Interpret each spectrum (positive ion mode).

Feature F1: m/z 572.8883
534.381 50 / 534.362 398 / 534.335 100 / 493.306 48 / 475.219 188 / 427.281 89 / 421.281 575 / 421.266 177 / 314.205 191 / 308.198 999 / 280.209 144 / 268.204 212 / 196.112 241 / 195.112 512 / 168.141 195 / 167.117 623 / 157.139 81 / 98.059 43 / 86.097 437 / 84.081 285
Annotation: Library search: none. No confident formula. Small ions: 86.097 C5H12N+, 84.081 C5H10N+. Often a marker: 86.097 (leucine or isoleucine immonium), 84.081 (lysine or pipecolate immonium); isomers are possible. It comes off at 7.3 min.

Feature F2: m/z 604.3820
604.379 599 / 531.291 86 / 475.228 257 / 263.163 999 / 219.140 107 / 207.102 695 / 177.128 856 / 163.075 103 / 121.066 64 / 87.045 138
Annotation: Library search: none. Candidate ion formulas, none certain: C32H55NNaO8+, score 0.29. Small ions: 121.066 C8H9O+, 87.045 C4H7O2+. It comes off at 7.3 min.

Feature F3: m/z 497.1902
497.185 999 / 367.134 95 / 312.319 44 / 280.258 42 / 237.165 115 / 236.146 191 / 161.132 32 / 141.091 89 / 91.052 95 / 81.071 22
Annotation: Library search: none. Candidate ion formulas, none certain: C24H30N2NaO8+, score 0.23. Small ions: 81.071 C6H9+. It comes off at 7.3 min.

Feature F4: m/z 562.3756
545.273 123 / 545.257 338 / 509.317 60 / 345.153 65 / 279.159 999 = C16H23O4+ / 261.146 481 / 249.193 69 / 247.140 41 / 177.050 88 / 173.079 104 / 167.033 193 = C8H7O4+ / 163.075 45 = C10H11O2+ / 149.025 81 / 137.057 82
Annotation: Tentative composition C32H52NO7+. This ion alone may not settle the call. Estimated probability 0.73. It comes off at 7.4 min.

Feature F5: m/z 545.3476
509.330 87 = C32H45O5+ (loss of 2 H2O) / 320.256 61 / 279.157 999 = C16H23O4+ / 261.147 599 = C16H21O3+ / 249.183 82 = C16H25O2+ / 235.164 59 / 233.151 55 / 191.066 56 / 177.090 42 = C11H13O2+ / 177.053 70 / 167.032 295 / 163.073 156 / 149.061 86 = C9H9O2+ / 149.022 130 / 137.061 125 / 123.045 111 = C7H7O2+ / 86.098 51
Annotation: Tentative composition C32H49O7+. This ion alone may not settle the call. Estimated probability 0.84. It comes off at 7.5 min.

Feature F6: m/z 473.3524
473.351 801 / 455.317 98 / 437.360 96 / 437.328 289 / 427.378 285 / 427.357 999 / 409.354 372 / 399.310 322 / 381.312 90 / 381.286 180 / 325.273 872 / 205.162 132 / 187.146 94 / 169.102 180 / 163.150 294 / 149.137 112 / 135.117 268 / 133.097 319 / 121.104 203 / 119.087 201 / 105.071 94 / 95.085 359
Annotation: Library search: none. No confident formula. Small ions: 169.102 C13H13+, 135.117 C10H15+, 133.097 C5H13N2O2+, 105.071 C8H9+. It comes off at 7.5 min.

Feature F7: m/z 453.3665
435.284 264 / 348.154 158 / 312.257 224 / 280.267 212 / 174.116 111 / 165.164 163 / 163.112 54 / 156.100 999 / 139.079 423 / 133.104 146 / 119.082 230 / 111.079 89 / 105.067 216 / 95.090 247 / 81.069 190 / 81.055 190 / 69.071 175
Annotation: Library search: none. No confident formula. Small ions: 165.164 C12H21+, 69.071 C5H9+. It comes off at 7.5 min.

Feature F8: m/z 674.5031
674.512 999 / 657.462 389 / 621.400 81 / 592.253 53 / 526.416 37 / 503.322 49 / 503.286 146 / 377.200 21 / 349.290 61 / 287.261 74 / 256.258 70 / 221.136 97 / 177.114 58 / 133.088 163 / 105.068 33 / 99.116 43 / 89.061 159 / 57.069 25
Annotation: Tentative composition C33H72NO12+. It comes off at 7.5 min.

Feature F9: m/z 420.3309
385.312 238 / 385.289 673 / 367.284 999 = C22H39O4+ (loss of 2 H2O + NH3) / 250.147 191 / 163.075 464 = C10H11O2+ / 122.096 45 / 121.104 133 / 121.065 89 = C8H9O+ / 95.085 118 = C7H11+ / 93.071 78 = C7H9+ / 81.072 109 / 73.068 293 / 69.071 201 = C5H9+
Annotation: Tentatively Span 40, CCCCCCCCCCCCCCCC(=O)OCC(O)C1OCC(O)C1O or a related isomer (C22H42O6, [M+NH4]+). Estimated probability 0.65. It comes off at 7.6 min.
Ranked candidates for C22H42O6 [M+NH4]+: Span 40, CCCCCCCCCCCCCCCC(=O)OCC(O)C1OCC(O)C1O (43%); not listed (57%)

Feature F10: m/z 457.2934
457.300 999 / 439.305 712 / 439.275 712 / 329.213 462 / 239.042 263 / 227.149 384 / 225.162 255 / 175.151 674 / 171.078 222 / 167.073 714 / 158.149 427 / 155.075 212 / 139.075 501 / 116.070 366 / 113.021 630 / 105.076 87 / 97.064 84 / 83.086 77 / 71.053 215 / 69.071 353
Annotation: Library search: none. No confident formula. Small ions: 116.070 C5H10NO2+, 83.086 C6H11+, 69.071 C5H9+. It comes off at 7.6 min.

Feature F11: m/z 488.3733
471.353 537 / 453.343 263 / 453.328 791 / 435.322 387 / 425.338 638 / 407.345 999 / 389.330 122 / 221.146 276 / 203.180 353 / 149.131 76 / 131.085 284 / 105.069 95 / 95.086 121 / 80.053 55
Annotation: The ion is C30H50NO4+. It comes off at 7.6 min.

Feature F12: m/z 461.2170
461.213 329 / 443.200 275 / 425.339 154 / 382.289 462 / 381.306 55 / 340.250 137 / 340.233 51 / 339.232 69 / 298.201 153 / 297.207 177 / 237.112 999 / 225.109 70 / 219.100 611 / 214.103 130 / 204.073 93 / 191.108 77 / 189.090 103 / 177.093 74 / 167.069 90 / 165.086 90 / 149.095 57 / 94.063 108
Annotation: Ion C25H33O8+, likely [M+H]+ of C25H32O8; structure open. It comes off at 7.7 min.

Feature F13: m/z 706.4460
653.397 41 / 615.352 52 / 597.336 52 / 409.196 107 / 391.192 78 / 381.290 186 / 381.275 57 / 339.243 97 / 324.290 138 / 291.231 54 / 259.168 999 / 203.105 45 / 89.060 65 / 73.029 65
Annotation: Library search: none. No confident formula. Small ions: 89.060 C4H9O2+, 73.029 C3H5O2+. It comes off at 7.7 min.

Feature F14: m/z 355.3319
338.310 271 / 186.216 50 / 152.106 999 = C9H14NO+ / 119.082 60 = C4H11N2O2+ / 95.085 54 = C7H11+ / 83.087 67 = C6H11+ / 81.068 199 / 73.046 158 / 57.073 56
Annotation: Tentative composition C21H43N2O2+. Estimated probability 0.57. It comes off at 7.7 min.
Ranked candidates for C21H42N2O2 [M+H]+: CCCCCCCCC(=O)CCCCCCCC(=O)NCCCCN (in silico) (14%); not listed (86%)

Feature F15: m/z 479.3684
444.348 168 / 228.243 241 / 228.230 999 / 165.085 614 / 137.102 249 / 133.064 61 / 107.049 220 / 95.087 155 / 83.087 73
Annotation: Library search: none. No confident formula. Small ions: 95.087 C7H11+, 83.087 C6H11+. It comes off at 7.7 min.

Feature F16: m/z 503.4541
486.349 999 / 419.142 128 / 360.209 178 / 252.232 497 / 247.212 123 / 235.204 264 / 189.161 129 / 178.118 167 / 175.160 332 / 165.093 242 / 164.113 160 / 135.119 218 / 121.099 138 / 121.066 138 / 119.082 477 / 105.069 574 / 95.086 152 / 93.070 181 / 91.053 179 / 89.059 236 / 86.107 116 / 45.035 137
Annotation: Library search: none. No confident formula. Small ions: 121.066 C8H9O+, 95.086 C7H11+, 93.070 C7H9+, 89.059 C4H9O2+. Often a marker: 89.059 (polyethylene glycol unit); isomers are possible. It comes off at 7.7 min.

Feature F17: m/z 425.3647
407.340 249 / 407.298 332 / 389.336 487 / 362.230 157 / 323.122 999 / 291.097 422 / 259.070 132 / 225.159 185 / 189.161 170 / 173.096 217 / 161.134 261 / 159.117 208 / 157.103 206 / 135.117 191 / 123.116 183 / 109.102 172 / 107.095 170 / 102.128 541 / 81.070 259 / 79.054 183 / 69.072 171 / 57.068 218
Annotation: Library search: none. No confident formula. Small ions: 157.103 C12H13+, 135.117 C10H15+, 109.102 C8H13+, 102.128 C6H16N+, 81.070 C6H9+, 79.054 C6H7+. It comes off at 7.7 min.

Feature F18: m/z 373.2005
373.199 313 = C22H29O5+ (precursor) / 357.073 510 / 313.197 382 / 313.170 430 / 269.004 398 / 268.995 354 / 163.076 999 = C10H11O2+ / 155.056 269 / 147.080 849 = C10H11O+ / 145.065 910 = C10H9O+ / 135.115 251 / 133.064 963 = C9H9O+ / 131.050 309 = C9H7O+ / 129.054 245 = C6H9O3+ / 109.064 225 = C7H9O+ / 107.050 779 = C7H7O+ / 105.070 249 = C8H9+ / 95.085 316 = C7H11+ / 83.087 197 = C6H11+ / 80.048 289 / 75.046 187 = C3H7O2+ / 73.049 277
Annotation: Ion C22H29O5+, likely [M+H]+ of C22H28O5; structure open. Estimated probability 0.89. It comes off at 7.8 min.

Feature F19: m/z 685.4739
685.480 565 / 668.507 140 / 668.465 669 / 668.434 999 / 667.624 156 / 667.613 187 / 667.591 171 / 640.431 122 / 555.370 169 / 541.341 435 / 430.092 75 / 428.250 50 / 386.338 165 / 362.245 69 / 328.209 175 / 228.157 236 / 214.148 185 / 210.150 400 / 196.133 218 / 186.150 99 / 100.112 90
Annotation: Ion C35H65N4O9+, likely [M+NH4]+ of C35H61N3O9; structure open. It comes off at 7.8 min.

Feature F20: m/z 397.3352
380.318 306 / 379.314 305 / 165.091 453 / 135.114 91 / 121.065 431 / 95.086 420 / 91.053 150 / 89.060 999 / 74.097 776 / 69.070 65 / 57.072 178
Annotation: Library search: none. No confident formula. Small ions: 95.086 C7H11+, 89.060 C4H9O2+, 74.097 C4H12N+, 69.070 C5H9+. Often a marker: 89.060 (polyethylene glycol unit); isomers are possible. It comes off at 7.8 min.

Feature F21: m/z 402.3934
402.392 999 = C24H52NO3+ (precursor) / 384.379 108 / 340.358 425 = C22H46NO+ (loss of C2H6O2) / 314.345 33 = C20H44NO+ (loss of C4H8O2) / 102.091 29 = C5H12NO+ / 88.075 35 = C4H10NO+ / 70.065 32 = C4H8N+
Annotation: Tentatively 2-[2-(2-hydroxyethoxy)ethyl-octadecylamino]ethanol, CCCCCCCCCCCCCCCCCCN(CCO)CCOCCO or a related isomer (C24H51NO3, [M+H]+). Class: Organonitrogen compounds. Estimated probability 0.62. It comes off at 7.8 min.
Ranked candidates for C24H51NO3 [M+H]+: 2-[2-(2-hydroxyethoxy)ethyl-octadecylamino]ethanol, CCCCCCCCCCCCCCCCCCN(CCO)CCOCCO (62%); not listed (38%)

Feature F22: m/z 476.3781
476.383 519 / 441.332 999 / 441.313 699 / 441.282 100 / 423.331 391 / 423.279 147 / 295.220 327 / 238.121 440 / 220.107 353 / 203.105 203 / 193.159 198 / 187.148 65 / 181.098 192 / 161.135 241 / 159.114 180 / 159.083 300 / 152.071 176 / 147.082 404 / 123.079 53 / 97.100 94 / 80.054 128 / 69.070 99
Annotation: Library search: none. No confident formula. Small ions: 97.100 C7H13+, 69.070 C5H9+. It comes off at 7.9 min.

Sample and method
Source given for the study: unidentified soil organisms
MS platform: TripleTOF 5600
Method: positive mode, TripleTOF 5600
Material: soil
Data set: Nitrogen deposition soil samples
Keywords: untargeted soil metabolomics
Accession: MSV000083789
